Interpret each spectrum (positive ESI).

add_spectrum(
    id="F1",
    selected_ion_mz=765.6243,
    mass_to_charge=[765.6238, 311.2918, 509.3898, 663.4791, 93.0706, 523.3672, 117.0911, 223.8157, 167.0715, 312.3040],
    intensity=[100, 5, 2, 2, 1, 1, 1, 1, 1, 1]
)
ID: Ion formula probably C44H86NaO8+. This ion alone may not settle the call. Elutes at 557 s.

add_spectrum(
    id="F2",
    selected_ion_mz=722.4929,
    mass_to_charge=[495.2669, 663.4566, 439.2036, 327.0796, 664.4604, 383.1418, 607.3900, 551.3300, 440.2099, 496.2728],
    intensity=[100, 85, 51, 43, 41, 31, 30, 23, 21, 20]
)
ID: Ion formula probably C44H69NO5P+. Confidence 0.58. Elutes at 559 s.
Assigned peaks: m/z 327.0796 C18H16O4P+ | m/z 383.1418 C22H24O4P+ | m/z 439.2036 C26H32O4P+ | m/z 495.2669 C30H40O4P+ | m/z 551.3300 C34H48O4P+ loss of C10H21NO | m/z 663.4566 C42H64O4P+ loss of C2H5NO

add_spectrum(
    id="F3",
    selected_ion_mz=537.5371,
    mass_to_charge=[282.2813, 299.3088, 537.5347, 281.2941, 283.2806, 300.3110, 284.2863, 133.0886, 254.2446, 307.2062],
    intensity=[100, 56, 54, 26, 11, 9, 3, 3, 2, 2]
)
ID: Tentative formulas, best first: C34H69N2O2+ 0.64. If right, neutral C34H68N2O2, [M+H]+. Under C34H69N2O2+: fragments: 299.3088 C18H39N2O+, 282.2813 C18H36NO+. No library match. Elutes at 569 s.

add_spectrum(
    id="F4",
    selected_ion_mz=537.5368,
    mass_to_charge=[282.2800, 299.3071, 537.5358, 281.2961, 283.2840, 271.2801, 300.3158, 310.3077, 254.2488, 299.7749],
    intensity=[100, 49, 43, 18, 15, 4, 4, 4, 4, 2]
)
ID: [M+H]+ of C34H68N2O2; a weak lead is N-[2-(hexadecanoylamino)ethyl]hexadecanamide, CCCCCCCCCCCCCCCC(=O)NCCNC(=O)CCCCCCCCCCCCCCC or something close to it. Likely class: Fatty Acyls. Confidence 0.67. Elutes at 571 s.
Candidates for C34H68N2O2 [M+H]+, with the chance of each: N-[2-(hexadecanoylamino)ethyl]hexadecanamide, CCCCCCCCCCCCCCCC(=O)NCCNC(=O)CCCCCCCCCCCCCCC (0.67) | something else (0.33)
Assigned peaks: m/z 281.2961 C18H37N2+ | m/z 282.2800 C18H36NO+ | m/z 299.3071 C18H39N2O+ | m/z 537.5358 precursor

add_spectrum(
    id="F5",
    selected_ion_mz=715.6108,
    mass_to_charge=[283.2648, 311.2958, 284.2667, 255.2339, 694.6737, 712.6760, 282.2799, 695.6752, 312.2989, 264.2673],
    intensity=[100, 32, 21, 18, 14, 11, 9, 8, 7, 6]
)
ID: Tentative formulas, best first: C41H84N2O5P+ 0.13. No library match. Elutes at 601 s.

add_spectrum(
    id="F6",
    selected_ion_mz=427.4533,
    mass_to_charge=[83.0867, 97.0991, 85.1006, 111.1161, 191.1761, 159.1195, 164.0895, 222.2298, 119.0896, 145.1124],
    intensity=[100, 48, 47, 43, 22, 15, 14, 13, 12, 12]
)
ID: Low-mass fragments fit 83.0867 C6H11+. No confident formula. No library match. Elutes at 602 s.

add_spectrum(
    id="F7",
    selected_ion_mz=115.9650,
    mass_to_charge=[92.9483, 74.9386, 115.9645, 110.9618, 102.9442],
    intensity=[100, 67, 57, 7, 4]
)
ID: Likely inorganic or metal-containing ion. Confidence 0.80. Elutes at 615 s.

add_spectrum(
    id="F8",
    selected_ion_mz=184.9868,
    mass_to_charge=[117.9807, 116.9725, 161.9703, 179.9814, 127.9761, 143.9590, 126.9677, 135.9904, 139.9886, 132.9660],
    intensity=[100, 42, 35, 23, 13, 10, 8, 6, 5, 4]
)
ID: Likely inorganic or metal-containing ion. Confidence 0.80. Elutes at 615 s.

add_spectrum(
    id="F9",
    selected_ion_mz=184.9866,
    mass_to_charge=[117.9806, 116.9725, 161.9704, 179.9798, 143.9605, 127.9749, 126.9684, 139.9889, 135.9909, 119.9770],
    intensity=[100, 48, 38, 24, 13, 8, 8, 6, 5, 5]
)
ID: Likely inorganic or metal-containing ion. Confidence 0.80. Elutes at 616 s.

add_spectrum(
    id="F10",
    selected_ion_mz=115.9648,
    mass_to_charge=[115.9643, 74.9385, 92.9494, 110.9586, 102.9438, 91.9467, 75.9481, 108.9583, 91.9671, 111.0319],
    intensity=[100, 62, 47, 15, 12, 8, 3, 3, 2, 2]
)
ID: Likely inorganic or metal-containing ion. Confidence 0.80. Elutes at 616 s.

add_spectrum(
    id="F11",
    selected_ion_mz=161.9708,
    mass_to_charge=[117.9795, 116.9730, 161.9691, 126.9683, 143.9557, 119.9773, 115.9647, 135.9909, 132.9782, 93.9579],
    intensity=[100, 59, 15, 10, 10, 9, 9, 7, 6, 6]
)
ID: Likely inorganic or metal-containing ion. Confidence 0.80. Elutes at 617 s.

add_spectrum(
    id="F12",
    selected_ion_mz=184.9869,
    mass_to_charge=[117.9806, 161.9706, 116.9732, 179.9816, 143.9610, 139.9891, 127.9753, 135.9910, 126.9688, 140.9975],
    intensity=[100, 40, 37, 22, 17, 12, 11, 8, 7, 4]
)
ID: Likely inorganic or metal-containing ion. Confidence 0.80. Elutes at 617 s.

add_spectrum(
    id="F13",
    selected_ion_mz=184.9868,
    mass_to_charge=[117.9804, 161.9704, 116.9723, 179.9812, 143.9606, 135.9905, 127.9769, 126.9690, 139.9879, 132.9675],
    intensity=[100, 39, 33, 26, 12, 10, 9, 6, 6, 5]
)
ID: Likely inorganic or metal-containing ion. Confidence 0.80. Elutes at 618 s.

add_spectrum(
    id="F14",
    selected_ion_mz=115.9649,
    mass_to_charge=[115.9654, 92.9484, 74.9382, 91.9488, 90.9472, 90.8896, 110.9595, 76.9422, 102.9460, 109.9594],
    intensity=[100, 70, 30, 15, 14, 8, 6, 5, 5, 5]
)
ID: Likely inorganic or metal-containing ion. Confidence 0.80. Elutes at 618 s.

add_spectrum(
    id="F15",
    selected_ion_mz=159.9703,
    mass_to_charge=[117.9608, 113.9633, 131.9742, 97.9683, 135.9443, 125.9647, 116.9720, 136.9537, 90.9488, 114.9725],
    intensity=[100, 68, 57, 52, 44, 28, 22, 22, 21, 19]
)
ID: Ion formula probably C4H2NO4S+. Elutes at 618 s.

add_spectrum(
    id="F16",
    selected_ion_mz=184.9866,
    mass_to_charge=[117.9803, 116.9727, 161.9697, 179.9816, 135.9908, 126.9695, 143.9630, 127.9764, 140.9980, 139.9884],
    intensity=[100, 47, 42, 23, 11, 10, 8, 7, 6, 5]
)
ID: Likely inorganic or metal-containing ion. Confidence 0.80. Elutes at 619 s.

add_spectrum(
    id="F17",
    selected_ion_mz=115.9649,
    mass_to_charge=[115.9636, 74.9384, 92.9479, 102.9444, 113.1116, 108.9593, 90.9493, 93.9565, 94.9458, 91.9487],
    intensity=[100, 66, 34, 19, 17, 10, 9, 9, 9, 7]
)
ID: Likely inorganic or metal-containing ion. Confidence 0.80. Elutes at 619 s.

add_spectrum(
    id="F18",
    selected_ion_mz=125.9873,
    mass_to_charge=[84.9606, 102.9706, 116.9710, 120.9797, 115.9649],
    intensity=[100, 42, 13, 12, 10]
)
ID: Likely inorganic or metal-containing ion. Confidence 0.80. Elutes at 619 s.

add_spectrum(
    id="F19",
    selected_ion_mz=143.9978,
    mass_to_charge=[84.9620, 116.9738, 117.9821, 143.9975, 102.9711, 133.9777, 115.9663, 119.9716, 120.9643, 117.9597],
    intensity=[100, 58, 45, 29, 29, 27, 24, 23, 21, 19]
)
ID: Likely inorganic or metal-containing ion. Confidence 0.80. Elutes at 620 s.

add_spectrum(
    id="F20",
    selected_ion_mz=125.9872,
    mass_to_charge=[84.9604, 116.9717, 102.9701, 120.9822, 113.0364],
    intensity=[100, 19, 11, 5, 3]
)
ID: Likely inorganic or metal-containing ion. Confidence 0.80. Elutes at 620 s.

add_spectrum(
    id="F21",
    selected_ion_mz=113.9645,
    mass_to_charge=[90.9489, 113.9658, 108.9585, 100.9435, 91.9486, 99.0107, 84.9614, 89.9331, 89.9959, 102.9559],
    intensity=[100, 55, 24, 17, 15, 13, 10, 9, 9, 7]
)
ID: Likely inorganic or metal-containing ion. Confidence 0.80. Elutes at 621 s.

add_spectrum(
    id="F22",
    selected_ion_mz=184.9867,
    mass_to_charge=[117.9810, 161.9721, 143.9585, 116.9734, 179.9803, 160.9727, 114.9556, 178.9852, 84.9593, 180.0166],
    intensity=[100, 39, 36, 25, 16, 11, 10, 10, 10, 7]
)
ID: Likely inorganic or metal-containing ion. Confidence 0.80. Elutes at 621 s.

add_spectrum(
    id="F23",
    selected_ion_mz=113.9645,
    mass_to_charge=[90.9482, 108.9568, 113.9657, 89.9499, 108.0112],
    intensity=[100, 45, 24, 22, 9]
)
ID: Likely inorganic or metal-containing ion. Confidence 0.80. Elutes at 622 s.

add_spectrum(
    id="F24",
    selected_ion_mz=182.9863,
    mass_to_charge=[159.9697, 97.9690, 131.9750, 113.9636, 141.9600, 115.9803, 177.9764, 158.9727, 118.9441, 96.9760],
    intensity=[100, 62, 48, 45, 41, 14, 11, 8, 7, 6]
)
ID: Likely inorganic or metal-containing ion. Confidence 0.80. Elutes at 622 s.

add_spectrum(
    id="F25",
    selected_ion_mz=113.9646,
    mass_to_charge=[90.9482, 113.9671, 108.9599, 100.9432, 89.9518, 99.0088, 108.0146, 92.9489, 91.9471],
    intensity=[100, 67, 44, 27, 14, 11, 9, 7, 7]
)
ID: Likely inorganic or metal-containing ion. Confidence 0.80. Elutes at 623 s.

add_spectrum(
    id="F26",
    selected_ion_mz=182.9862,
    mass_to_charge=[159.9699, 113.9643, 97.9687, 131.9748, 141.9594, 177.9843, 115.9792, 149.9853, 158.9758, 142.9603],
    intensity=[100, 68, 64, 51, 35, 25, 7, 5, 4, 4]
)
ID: Likely inorganic or metal-containing ion. Confidence 0.80. Elutes at 623 s.

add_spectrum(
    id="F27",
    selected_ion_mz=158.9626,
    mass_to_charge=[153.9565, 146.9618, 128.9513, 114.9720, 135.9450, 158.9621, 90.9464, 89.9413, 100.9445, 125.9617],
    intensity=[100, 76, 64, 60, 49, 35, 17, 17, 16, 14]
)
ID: Likely inorganic or metal-containing ion. Confidence 0.80. Elutes at 624 s.

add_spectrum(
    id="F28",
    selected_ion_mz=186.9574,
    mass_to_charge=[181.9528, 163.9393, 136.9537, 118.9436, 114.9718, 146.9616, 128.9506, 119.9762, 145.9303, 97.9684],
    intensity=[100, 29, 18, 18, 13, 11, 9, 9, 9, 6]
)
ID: Likely inorganic or metal-containing ion. Confidence 0.80. Elutes at 624 s.

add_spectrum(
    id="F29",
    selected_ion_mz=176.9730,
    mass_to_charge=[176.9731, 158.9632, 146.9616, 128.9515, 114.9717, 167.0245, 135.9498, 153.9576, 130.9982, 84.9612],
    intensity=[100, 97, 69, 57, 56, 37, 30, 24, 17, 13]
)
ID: Likely inorganic or metal-containing ion. Confidence 0.80. Elutes at 624 s.

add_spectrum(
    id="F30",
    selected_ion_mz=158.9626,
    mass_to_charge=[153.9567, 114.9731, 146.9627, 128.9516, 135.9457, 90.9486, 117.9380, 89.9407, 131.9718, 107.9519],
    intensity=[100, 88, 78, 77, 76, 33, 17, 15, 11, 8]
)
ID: Likely inorganic or metal-containing ion. Confidence 0.80. Elutes at 624 s.

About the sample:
Organism or sample type: Homo sapiens
Instrument: maXis
This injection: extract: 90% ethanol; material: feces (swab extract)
Dataset: AMG 500 09202016
Keywords: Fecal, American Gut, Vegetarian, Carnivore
